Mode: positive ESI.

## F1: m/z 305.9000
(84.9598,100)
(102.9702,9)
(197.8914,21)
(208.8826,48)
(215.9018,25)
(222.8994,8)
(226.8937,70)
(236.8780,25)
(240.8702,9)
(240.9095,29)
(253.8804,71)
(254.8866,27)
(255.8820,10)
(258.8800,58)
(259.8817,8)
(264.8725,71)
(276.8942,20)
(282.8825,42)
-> Reads as inorganic or metal-containing ion. Elutes at 12.0 min.

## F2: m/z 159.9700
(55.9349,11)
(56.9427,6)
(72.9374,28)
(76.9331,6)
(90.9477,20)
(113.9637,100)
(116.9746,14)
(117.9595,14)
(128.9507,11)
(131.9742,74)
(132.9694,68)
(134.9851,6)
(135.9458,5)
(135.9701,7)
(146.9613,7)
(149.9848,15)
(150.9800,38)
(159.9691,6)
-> Reads as inorganic or metal-containing ion. Elutes at 12.0 min.

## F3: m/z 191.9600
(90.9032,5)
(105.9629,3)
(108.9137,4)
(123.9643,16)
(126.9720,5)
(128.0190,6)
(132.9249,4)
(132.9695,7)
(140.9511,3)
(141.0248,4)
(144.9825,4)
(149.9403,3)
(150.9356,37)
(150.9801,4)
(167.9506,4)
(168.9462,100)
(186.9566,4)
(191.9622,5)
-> Reads as inorganic or metal-containing ion. Elutes at 12.0 min.

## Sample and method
MS platform: Q Exactive
Method: C18 RP-UHPLC positive mode, Q Exactive
Run type: blank
Title: SEED Grants - - Urine
